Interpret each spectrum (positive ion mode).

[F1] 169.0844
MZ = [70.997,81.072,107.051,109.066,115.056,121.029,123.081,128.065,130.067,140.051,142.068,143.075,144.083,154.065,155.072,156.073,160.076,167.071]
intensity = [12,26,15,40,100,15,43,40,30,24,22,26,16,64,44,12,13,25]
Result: No annotation. RT 3.1 min.

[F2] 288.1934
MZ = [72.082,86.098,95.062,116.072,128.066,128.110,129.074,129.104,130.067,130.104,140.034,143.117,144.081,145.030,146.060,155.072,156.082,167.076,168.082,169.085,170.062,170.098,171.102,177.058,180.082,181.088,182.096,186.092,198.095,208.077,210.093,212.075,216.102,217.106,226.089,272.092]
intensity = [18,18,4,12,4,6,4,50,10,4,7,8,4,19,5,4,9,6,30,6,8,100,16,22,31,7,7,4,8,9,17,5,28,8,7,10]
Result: By mass alone: 116.072 C5H10NO2+, 86.098 C5H12N+, 72.082 C4H10N+. RT 2.8 min.

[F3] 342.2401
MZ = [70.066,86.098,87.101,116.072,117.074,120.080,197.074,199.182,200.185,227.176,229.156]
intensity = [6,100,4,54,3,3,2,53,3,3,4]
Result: [M+H]+ of C17H31N3O4; a weak lead is Ile-Ile-Pro, CCC(C)C(N)C(=O)NC(C(=O)N1CCCC1C(=O)O)C(C)CC or something close to it. Likely class: Carboxylic acids and derivatives. Confidence 0.52. RT 3.2 min.
Fragment ions: 70.066 C4H8N+ | 86.098 C5H12N+ | 116.072 C5H10NO2+ | 199.182 C11H23N2O+ | 229.156 C11H21N2O3+
Chance of each structure for C17H31N3O4 [M+H]+: 0.25 Ile-Ile-Pro, CCC(C)C(N)C(=O)NC(C(=O)N1CCCC1C(=O)O)C(C)CC | 0.08 Ile-Leu-Pro, CCC(C)C(N)C(=O)NC(CC(C)C)C(=O)N1CCCC1C(=O)O | 0.05 Leu-Ile-Pro, CCC(C)C(NC(=O)C(N)CC(C)C)C(=O)N1CCCC1C(=O)O | 0.05 Leu-Leu-Pro, CC(C)CC(N)C(=O)NC(CC(C)C)C(=O)N1CCCC1C(=O)O | 0.57 none of these

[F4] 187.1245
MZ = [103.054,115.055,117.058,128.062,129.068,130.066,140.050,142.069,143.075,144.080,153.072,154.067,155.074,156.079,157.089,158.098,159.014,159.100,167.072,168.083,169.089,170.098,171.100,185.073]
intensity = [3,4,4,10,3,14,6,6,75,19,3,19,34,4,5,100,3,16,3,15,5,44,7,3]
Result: [M+H]+ of C12H14N2; best candidate, uncertain: Tetrahydroharman, CC1NCCc2c1[nH]c1ccccc21. Confidence 0.63. RT 3.1 min.
Fragment ions: 115.055 C9H7+ loss of C3H8N2 | 130.066 C9H8N+ loss of C3H7N | 158.098 C11H12N+ loss of CH3N | 170.098 C12H12N+ loss of NH3
Chance of each structure for C12H14N2 [M+H]+: 0.63 Tetrahydroharman, CC1NCCc2c1[nH]c1ccccc21 | 0.06 1-methyl-2,3,4,5-tetrahydro-1H-pyrido[4,3-b]indole, CC1NCCc2[nH]c3ccccc3c21 | 0.31 none of these

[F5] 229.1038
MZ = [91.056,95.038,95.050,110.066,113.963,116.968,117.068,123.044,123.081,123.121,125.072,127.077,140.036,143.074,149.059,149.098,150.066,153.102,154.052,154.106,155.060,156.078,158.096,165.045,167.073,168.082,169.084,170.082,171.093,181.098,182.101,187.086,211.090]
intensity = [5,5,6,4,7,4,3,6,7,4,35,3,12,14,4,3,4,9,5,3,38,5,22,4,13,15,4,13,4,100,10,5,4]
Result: Best ion formula, uncertain: C10H17N2O2S+. The call may need more than this one scan. Confidence 0.76. RT 2.7 min.
Fragment ions: 91.056 C7H7+ | 95.050 C6H7O+ | 123.044 C7H7O2+ | 123.081 C8H11O+ | 125.072 C6H9N2O+ | 181.098 C9H13N2O2+ loss of CH4S
Chance of each structure for C10H16N2O2S [M+H]+: 0.44 cyclo(methionylpropyl), CSCCC1NC(=O)C2CCCN2C1=O | 0.56 none of these

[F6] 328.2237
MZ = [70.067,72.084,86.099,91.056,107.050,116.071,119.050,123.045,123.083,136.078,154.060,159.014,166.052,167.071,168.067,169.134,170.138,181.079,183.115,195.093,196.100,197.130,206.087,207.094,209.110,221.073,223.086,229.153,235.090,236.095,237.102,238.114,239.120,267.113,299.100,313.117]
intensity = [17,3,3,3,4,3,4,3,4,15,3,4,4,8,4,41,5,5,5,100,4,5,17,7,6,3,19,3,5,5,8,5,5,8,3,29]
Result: C16H30N3O4+; most likely C16H29N3O4 as [M+H]+. No structure assigned. Much of the strong signal is not assigned to this ion. RT 3.2 min.

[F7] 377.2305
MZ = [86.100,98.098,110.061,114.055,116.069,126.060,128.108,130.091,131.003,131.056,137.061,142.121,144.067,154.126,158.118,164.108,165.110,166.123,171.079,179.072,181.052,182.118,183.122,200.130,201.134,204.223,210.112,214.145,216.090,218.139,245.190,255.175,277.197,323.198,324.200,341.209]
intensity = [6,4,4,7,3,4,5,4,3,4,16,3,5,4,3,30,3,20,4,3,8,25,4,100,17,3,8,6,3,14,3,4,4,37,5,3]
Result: C17H33N2O7+; most likely C17H32N2O7 as [M+H]+. No structure assigned. Confidence 0.80. RT 2.8 min.
Fragment ions: 110.061 C6H8NO+ | 114.055 C5H8NO2+ | 128.108 C7H14NO+ | 137.061 C8H9O2+ | 144.067 C6H10NO3+ | 164.108 C10H14NO+ | 166.123 C10H16NO+ | 181.052 C9H9O4+ | 182.118 C10H16NO2+ | 200.130 C10H18NO3+ | 214.145 C11H20NO3+ | 218.139 C10H20NO4+ | 323.198 C17H27N2O4+ loss of 3 H2O

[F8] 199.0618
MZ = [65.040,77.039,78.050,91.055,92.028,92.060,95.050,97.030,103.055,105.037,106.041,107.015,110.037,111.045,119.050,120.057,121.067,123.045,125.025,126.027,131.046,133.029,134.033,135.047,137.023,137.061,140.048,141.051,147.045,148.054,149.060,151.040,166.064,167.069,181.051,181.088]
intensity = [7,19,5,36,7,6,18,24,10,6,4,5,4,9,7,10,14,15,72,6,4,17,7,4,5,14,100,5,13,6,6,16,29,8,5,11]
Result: Likely Syringic acid, COc1cc(C(=O)O)cc(OC)c1O or a close isomer (C9H10O5, [M+H]+). Likely class: Benzene and substituted derivatives. Confidence 0.83. RT 2.9 min.
Fragment ions: 65.040 C5H5+ | 77.039 C6H5+ | 91.055 C7H7+ | 95.050 C6H7O+ | 97.030 C5H5O2+ | 103.055 C8H7+ loss of CH4O5 | 111.045 C6H7O2+ loss of C3H4O3 | 119.050 C8H7O+ loss of CH4O4 | 121.067 C8H9O+ loss of CH2O4 | 123.045 C7H7O2+ loss of C2H4O3 | 125.025 C6H5O3+ loss of C3H6O2 | 133.029 C8H5O2+ loss of CH6O3 | 137.061 C8H9O2+ loss of CH2O3 | 151.040 C8H7O3+ loss of CH4O2 | 181.051 C9H9O4+ loss of H2O
Chance of each structure for C9H10O5 [M+H]+: 0.48 Syringic acid, COc1cc(C(=O)O)cc(OC)c1O | 0.22 3-Hydroxy-4,5-dimethoxybenzoic acid, COc1cc(C(=O)O)cc(O)c1OC | 0.30 none of these

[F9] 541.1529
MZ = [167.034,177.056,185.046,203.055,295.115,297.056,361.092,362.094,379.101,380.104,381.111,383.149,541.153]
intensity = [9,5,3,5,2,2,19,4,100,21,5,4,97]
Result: [M+Na]+ of C22H30O14; a weak lead is COc1cc(C=CC(=O)OCC2OC(CO)(OC3OC(CO)C(O)C(O)C3O)C(O)C2O)ccc1O or something close to it. Likely class: Cinnamic acids and derivatives. Confidence 0.52. RT 2.9 min.
Fragment ions: 177.056 C10H9O3+ | 203.055 C6H12NaO6+ | 361.092 C16H18NaO8+ | 379.101 C16H20NaO9+ | 383.149 C20H24NaO6+ | 541.153 C22H30NaO14+ (precursor)
Chance of each structure for C22H30O14 [M+Na]+: 0.17 Arillatose B, COc1cc(C=CC(=O)OCC2OC(OC3(CO)OC(CO)C(O)C3O)C(O)C(O)C2O)ccc1O | 0.06 COc1cc(C=CC(=O)OCC2OC(CO)(OC3OC(CO)C(O)C(O)C3O)C(O)C2O)ccc1O | 0.05 Sibiricose A5, COc1cc(C=CC(=O)OC2C(O)C(CO)OC2(CO)OC2OC(CO)C(O)C(O)C2O)ccc1O | 0.72 none of these

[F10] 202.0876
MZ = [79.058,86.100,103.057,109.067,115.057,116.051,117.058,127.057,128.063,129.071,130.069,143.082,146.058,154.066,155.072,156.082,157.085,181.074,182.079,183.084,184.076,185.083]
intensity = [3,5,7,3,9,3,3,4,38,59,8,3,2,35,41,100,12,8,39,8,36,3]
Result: Losses from the precursor: H2O to 184.076, CH2O2 to 156.082. By mass alone: 156.082 C11H10N+, 129.071 C10H9+. RT 3.1 min.

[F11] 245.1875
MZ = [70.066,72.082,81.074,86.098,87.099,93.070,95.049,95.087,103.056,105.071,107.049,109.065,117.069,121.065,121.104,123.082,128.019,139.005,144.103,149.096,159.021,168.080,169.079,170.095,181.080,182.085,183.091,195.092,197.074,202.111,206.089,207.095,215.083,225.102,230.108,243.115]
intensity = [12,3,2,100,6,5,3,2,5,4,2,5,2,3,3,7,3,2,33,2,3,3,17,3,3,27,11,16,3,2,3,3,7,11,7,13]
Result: C12H25N2O3+; most likely C12H24N2O3 as [M+H]+. No structure assigned. Confidence 0.84. RT 3.2 min.
Fragment ions: 70.066 C4H8N+ | 86.098 C5H12N+ | 93.070 C7H9+ | 103.056 C8H7+ | 109.065 C7H9O+ | 123.082 C8H11O+ | 144.103 C7H14NO2+
Chance of each structure for C12H24N2O3 [M+H]+: 0.07 Leucylleucine, CC(C)CC(N)C(=O)NC(CC(C)C)C(=O)O | 0.03 H-Leu-Ile-OH, CCC(C)C(NC(=O)C(N)CC(C)C)C(=O)O | 0.90 none of these

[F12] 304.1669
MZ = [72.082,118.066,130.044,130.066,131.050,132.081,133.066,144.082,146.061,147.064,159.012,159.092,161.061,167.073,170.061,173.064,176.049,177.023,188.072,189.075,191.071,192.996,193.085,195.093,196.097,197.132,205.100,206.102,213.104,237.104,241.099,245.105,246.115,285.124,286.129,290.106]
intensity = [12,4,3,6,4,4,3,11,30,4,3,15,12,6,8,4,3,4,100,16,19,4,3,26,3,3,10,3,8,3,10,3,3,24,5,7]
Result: [M+H]+ of C16H21N3O3; a weak lead is Val-trp, CC(C)C(N)C(=O)NC(Cc1c[nH]c2ccccc12)C(=O)O or something close to it. Confidence 0.51. RT 3.0 min.
Fragment ions: 72.082 C4H10N+ | 118.066 C8H8N+ | 130.066 C9H8N+ | 144.082 C10H10N+ | 146.061 C9H8NO+ | 159.092 C10H11N2+ | 161.061 C10H9O2+ | 167.073 C9H11O3+ | 170.061 C11H8NO+ | 188.072 C11H10NO2+ | 191.071 C11H11O3+ | 195.093 C13H11N2+ | 205.100 C11H13N2O2+ loss of C5H9NO | 213.104 C13H13N2O+ loss of C3H9NO2 | 241.099 C14H13N2O2+ loss of C2H9NO
Chance of each structure for C16H21N3O3 [M+H]+: 0.51 Val-trp, CC(C)C(N)C(=O)NC(Cc1c[nH]c2ccccc12)C(=O)O | 0.49 none of these

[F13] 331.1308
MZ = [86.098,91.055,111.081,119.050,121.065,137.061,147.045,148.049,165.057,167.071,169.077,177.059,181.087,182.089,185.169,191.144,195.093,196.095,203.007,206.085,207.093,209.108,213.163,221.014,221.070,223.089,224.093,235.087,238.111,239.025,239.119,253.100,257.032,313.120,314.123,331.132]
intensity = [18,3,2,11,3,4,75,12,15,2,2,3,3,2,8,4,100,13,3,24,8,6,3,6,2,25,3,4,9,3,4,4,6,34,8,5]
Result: Tentative formulas, best first: C17H19N2O5+ 0.89. If right, neutral C17H18N2O5, [M+H]+. Under C17H19N2O5+: main product ions: 313.120 C17H17N2O4+, 238.111 C12H16NO4+, 223.089 C14H11N2O+, 209.108 C14H13N2+, 207.093 C14H11N2+, 195.093 C13H11N2+, 165.057 C9H9O3+, 147.045 C9H7O2+, 119.050 C8H7O+, 86.098 C5H12N+. Losses from the precursor: H2O to 313.120. RT 3.3 min.

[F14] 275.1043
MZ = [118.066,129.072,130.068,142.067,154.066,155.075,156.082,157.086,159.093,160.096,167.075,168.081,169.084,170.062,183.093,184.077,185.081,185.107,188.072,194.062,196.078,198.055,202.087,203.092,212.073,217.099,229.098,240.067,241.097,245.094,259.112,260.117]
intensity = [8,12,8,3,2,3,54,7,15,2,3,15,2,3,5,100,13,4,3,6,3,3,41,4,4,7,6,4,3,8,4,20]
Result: Tentative formulas, best first: C14H15N2O4+ 0.84. If right, neutral C14H14N2O4, [M+H]+. Under C14H15N2O4+: peaks explained: 245.094 C13H13N2O3+, 240.067 C14H10NO3+, 229.098 C13H13N2O2+, 217.099 C12H13N2O2+, 212.073 C13H10NO2+, 202.087 C12H12NO2+, 194.062 C13H8NO+, 184.077 C12H10NO+, 183.093 C12H11N2+, 168.081 C12H10N+, 159.093 C10H11N2+, 156.082 C11H10N+, 130.068 C9H8N+, 129.072 C10H9+, 118.066 C8H8N+. RT 3.1 min.

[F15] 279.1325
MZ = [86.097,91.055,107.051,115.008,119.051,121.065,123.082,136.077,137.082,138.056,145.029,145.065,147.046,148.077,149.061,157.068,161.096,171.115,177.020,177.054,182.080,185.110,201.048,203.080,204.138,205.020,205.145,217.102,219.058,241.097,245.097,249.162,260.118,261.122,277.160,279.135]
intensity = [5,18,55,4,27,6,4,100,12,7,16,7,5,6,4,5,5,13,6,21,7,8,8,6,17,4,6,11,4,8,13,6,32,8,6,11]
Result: C12H20N2NaO4+; most likely C12H20N2O4 as [M+Na]+. No structure assigned. Likely class: Carboxylic acids and derivatives. Another ion of the same compound would help confirm this. Confidence 0.90. RT 3.2 min.
Fragment ions: 86.097 C5H12N+ | 91.055 C7H7+ | 107.051 C7H7O+ | 119.051 C8H7O+ | 121.065 C8H9O+ | 136.077 C8H10NO+ | 138.056 C7H8NO2+ | 145.029 C9H5O2+ | 145.065 C10H9O+ | 147.046 C9H7O2+ | 148.077 C9H10NO+ | 161.096 C9H14NaO+ | 177.054 C8H10NaO3+ | 182.080 C7H13NNaO3+ loss of C5H7NO | 185.110 C12H13N2+ loss of H7NaO4 | 203.080 C9H12N2NaO2+ loss of C3H8O2 | 204.138 C11H19NNaO+ loss of CHNO3 | 279.135 C12H20N2NaO4+ (precursor)

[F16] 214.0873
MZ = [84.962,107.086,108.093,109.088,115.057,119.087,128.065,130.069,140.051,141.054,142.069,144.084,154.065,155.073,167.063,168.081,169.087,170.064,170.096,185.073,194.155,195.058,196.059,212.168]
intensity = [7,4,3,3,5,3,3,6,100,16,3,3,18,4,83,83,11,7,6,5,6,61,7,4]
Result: Best ion formula, uncertain: C13H12NO2+. Another ion of the same compound would help confirm this. RT 2.8 min.

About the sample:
Source: Zea mays
Acquired on: maXis
Preparation in this study: Foodomics extraction protocol for silage samples; LC-MS on a maXis QTOF instrument.
Material: corn silage
Treatment: after ensiling
Dataset: Corn silage samples 2017-2018
Accession: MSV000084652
